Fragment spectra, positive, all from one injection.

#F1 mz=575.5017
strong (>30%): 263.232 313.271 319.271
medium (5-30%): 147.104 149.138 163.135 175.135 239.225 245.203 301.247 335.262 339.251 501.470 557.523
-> Best ion formula, uncertain: C37H67O4+. Elutes at 1347 s.

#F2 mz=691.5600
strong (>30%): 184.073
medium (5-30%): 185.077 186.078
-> Reads as inorganic or metal-containing ion. This scan alone may not settle the call. (p = 0.74). Elutes at 1031 s.

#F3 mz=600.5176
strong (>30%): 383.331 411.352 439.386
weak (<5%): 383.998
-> The ion is C35H70NO6+. Much of the strong signal is not assigned to this ion. Elutes at 1341 s.

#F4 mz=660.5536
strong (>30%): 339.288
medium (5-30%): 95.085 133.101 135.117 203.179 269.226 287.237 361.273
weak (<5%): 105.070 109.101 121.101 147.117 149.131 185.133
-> Best ion formula, uncertain: C41H74NO5+. Elutes at 1341 s.
Peak formulas, by exact mass: 361.273 = C23H37O3+; 339.288 = C21H39O3+; 287.237 = C20H31O+; 269.226 = C20H29+; 203.179 = C15H23+; 135.117 = C10H15+; 133.101 = C10H13+; 121.101 = C9H13+; 109.101 = C8H13+; 105.070 = C8H9+; 95.085 = C7H11+

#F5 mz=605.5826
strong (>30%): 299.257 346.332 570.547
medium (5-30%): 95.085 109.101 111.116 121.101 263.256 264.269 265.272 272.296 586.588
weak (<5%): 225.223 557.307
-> Neutral losses: H2O + NH3 to 570.547. Low-mass fragments fit 121.101 C9H13+, 111.116 C8H15+, 109.101 C8H13+, 95.085 C7H11+. No confident formula. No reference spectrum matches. Elutes at 1361 s.

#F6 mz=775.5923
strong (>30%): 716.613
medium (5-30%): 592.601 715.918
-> Best ion formula, uncertain: C42H84N2O8P+. Elutes at 1166 s.

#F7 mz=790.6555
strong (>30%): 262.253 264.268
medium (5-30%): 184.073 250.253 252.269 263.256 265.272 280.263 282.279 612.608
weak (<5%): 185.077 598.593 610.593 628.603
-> Tentatively the lipid HexCer 42:3;O2 (C48H89NO8, [M+H-H2O]+). (p = 0.56). Elutes at 1357 s.
Peak formulas, by exact mass: 628.603 = C42H78NO2+ (loss of C6H10O5); 612.608 = C42H78NO+ (loss of C6H10O6); 610.593 = C42H76NO+ (loss of C6H12O6); 282.279 = C18H36NO+; 280.263 = C18H34NO+; 264.268 = C18H34N+; 262.253 = C18H32N+; 252.269 = C17H34N+; 250.253 = C17H32N+; 184.073 = C9H12O4+•

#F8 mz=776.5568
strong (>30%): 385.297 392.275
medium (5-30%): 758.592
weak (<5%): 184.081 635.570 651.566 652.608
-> Best ion formula, uncertain: C45H79NO7P+. This scan alone may not settle the call. Elutes at 1300 s.

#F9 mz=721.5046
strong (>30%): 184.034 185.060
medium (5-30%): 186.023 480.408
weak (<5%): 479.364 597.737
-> Best ion formula, uncertain: C38H73O12+. This scan alone may not settle the call. Much of the strong signal is not assigned to this ion. Elutes at 1279 s.

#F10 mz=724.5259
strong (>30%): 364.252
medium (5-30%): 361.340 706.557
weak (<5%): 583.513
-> The ion is C41H75NO7P+. Likely class: Glycerophospholipids. This scan alone may not settle the call. (p = 0.98). Elutes at 1213 s.

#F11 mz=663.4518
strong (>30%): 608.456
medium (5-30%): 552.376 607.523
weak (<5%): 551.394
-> The ion is C42H64O4P+. This scan alone may not settle the call. Much of the strong signal is not assigned to this ion. Elutes at 1279 s.

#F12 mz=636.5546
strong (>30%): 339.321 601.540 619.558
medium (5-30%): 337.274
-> Best ion formula, uncertain: C39H74NO5+. This scan alone may not settle the call. Elutes at 1349 s.

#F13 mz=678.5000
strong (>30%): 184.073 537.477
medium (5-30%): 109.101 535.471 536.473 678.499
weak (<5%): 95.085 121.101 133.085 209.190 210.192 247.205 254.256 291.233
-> Reads as inorganic or metal-containing ion. This scan alone may not settle the call. (p = 0.77). Elutes at 1087 s.

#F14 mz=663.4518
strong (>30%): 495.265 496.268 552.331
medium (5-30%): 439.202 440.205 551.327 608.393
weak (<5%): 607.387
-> [M+H]+ of C42H63O4P, probably Tris(2,4-di-tert-butylphenyl)phosphate, CC(C)(C)c1ccc(OP(=O)(Oc2ccc(C(C)(C)C)cc2C(C)(C)C)Oc2ccc(C(C)(C)C)cc2C(C)(C)C)c(C(C)(C)C)c1. Much of the strong signal is not assigned to this ion. Elutes at 1279 s.

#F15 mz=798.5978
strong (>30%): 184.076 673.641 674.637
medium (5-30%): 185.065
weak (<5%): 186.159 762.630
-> Best ion formula, uncertain: C45H85NO8P+. Elutes at 1214 s.
Peak formulas, by exact mass: 184.076 = C12H10NO+

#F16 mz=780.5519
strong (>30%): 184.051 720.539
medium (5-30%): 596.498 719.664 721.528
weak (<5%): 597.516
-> Best ion formula, uncertain: C44H79NO8P+. (p = 0.82). Elutes at 1037 s.
Peak formulas, by exact mass: 596.498 = C32H71NO6P+ (loss of C12H8O2); 184.051 = C12H8O2+•

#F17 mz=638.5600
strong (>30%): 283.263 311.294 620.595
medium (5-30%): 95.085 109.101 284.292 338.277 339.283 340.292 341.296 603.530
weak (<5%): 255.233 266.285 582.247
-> Reads as inorganic or metal-containing ion. This scan alone may not settle the call. (p = 0.78). Elutes at 1354 s.

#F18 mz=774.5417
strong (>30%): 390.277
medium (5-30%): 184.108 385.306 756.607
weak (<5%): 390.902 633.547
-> The ion is C45H77NO7P+. Likely class: Glycerophospholipids. This scan alone may not settle the call. (p = 0.98). Elutes at 1194 s.
Peak formulas, by exact mass: 390.277 = C20H41NO4P+

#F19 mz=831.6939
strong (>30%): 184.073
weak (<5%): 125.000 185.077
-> C47H96N2O7P+; most likely C47H95N2O7P as [M+H]+. No structure assigned. (p = 0.85). Elutes at 1353 s.
Peak formulas, by exact mass: 184.073 = C5H15NO4P+

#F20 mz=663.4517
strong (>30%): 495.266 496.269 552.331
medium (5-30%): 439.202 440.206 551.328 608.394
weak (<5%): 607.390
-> [M+H]+ of C42H63O4P, probably Tris(2,4-di-tert-butylphenyl)phosphate, CC(C)(C)c1ccc(OP(=O)(Oc2ccc(C(C)(C)C)cc2C(C)(C)C)Oc2ccc(C(C)(C)C)cc2C(C)(C)C)c(C(C)(C)C)c1. Elutes at 1270 s.

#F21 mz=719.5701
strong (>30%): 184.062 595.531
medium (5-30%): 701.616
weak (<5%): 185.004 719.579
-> Best ion formula, uncertain: C39H80N2O7P+. This scan alone may not settle the call. Elutes at 1059 s.

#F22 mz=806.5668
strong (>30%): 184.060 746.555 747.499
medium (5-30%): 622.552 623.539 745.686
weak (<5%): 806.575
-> Best ion formula, uncertain: C46H81NO8P+. This scan alone may not settle the call. Elutes at 1071 s.

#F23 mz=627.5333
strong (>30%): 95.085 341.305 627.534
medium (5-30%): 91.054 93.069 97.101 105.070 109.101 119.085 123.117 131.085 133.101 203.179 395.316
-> Best ion formula, uncertain: C41H71O4+. Elutes at 1032 s.
Peak formulas, by exact mass: 627.534 = C41H71O4+ (precursor); 395.316 = C24H43O4+; 341.305 = C21H41O3+; 203.179 = C15H23+; 133.101 = C10H13+; 131.085 = C10H11+; 123.117 = C9H15+; 119.085 = C9H11+; 109.101 = C8H13+; 105.070 = C8H9+; 97.101 = C7H13+; 95.085 = C7H11+; 93.069 = C7H9+; 91.054 = C7H7+

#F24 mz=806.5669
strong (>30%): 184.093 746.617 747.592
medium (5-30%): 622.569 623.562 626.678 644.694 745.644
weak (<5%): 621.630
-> Best ion formula, uncertain: C46H81NO8P+. This scan alone may not settle the call. Much of the strong signal is not assigned to this ion. Elutes at 1080 s.

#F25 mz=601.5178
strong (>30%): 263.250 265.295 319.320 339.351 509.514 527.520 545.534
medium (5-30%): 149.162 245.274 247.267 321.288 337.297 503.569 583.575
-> Best ion formula, uncertain: C39H69O4+. This scan alone may not settle the call. Elutes at 1350 s.

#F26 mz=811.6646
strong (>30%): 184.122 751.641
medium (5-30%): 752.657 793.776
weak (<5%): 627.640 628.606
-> The ion is C47H92N2O6P+. This scan alone may not settle the call. Elutes at 1330 s.

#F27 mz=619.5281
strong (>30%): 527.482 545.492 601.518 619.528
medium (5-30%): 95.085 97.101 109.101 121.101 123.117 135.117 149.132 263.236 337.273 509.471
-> C39H71O5+; most likely C39H70O5 as [M+H]+. No structure assigned. (p = 0.85). Elutes at 1352 s.
Peak formulas, by exact mass: 619.528 = C39H71O5+ (precursor); 601.518 = C39H69O4+ (loss of H2O); 545.492 = C36H65O3+ (loss of C3H6O2); 527.482 = C36H63O2+ (loss of C3H8O3); 509.471 = C36H61O+ (loss of C3H10O4); 337.273 = C21H37O3+; 263.236 = C18H31O+; 149.132 = C11H17+; 135.117 = C10H15+; 123.117 = C9H15+; 121.101 = C9H13+; 109.101 = C8H13+; 97.101 = C7H13+; 95.085 = C7H11+

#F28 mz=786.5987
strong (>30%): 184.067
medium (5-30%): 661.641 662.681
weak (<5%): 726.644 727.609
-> The ion is C44H85NO8P+. This scan alone may not settle the call. Much of the strong signal is not assigned to this ion. Elutes at 1306 s.

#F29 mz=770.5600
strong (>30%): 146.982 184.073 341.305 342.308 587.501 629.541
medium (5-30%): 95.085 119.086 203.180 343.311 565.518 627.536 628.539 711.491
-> Neutral losses: C2H8NO4P to 629.541. Low-mass fragments fit 119.086 C9H11+, 95.085 C7H11+. No confident formula. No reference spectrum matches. Elutes at 1269 s.

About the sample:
Organism or sample type: Homo sapiens
Instrument: LTQ Velos ETD
Sample: material: blood plasma; clinical group: reference population, no known metabolic disease; method: LC-MS/MS lipidomics positive mode
Dataset: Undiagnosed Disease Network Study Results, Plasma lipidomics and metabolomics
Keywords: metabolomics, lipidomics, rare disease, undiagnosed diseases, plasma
